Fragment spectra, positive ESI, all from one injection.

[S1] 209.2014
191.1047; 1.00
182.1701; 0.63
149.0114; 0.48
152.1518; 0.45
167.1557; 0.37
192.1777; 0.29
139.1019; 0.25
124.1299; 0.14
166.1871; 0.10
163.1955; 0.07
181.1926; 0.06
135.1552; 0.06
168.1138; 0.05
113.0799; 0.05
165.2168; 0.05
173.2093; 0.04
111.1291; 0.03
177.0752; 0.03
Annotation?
Composition C13H25N2+; not identified further. A better scan would help confirm this. Elutes at 1145 s.

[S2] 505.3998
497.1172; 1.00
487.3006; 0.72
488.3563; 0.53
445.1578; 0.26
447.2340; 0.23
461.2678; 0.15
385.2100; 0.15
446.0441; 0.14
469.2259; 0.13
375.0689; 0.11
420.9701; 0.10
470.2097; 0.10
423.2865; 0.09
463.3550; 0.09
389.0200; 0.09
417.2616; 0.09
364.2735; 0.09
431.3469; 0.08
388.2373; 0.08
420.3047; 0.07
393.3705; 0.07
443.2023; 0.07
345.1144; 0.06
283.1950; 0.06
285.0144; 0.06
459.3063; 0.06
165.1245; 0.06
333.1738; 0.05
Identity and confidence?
Ion formula probably C30H53N2O4+. A better scan would help confirm this. Elutes at 1175 s.

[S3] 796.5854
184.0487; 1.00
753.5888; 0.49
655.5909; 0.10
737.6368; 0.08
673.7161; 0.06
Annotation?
Ion formula probably C45H83NO8P+. Elutes at 1172 s.

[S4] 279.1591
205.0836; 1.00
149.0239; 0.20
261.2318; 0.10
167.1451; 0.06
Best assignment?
Tentatively Dibutyl phthalate, CCCCOC(=O)c1ccccc1C(=O)OCCCC or a related isomer (C16H22O4, [M+H]+). Much of the strong signal is not assigned to this ion. Elutes at 1138 s.

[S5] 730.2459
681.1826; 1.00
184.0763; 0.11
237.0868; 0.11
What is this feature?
Candidate ion formulas, none certain: C34H40N3O15+, score 0.08. Elutes at 1109 s.

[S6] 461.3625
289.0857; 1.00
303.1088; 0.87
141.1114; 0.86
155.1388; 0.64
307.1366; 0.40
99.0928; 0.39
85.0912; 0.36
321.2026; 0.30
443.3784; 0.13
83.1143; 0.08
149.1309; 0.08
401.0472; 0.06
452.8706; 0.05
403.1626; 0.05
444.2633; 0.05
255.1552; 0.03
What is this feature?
Composition C29H49O4+; not identified further. A better scan would help confirm this. Much of the strong signal is not assigned to this ion. Elutes at 1134 s.

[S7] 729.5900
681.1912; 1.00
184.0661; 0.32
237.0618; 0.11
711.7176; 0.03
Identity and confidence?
Ion formula probably C41H82N2O6P+. A better scan would help confirm this. Much of the strong signal is not assigned to this ion. Elutes at 1110 s.

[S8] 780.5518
146.9821; 1.00 "C2H5NaO4P+"
597.4871; 0.91
575.5049; 0.51 "C37H67O4+"
721.4802; 0.20 "C39H71NaO8P+ (C3H9N lost)"
780.5552; 0.07 "precursor"
465.2387; 0.06 "C23H39NaO6P+"
Annotation?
Ion C42H80NNaO8P+, likely [M+Na]+ of C42H80NO8P; structure open. (p = 0.83). Elutes at 1126 s.

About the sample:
Acquired on: LTQ Velos ETD
Run type: pooled QC
Method: lipidomics LC-MS/MS positive mode
Data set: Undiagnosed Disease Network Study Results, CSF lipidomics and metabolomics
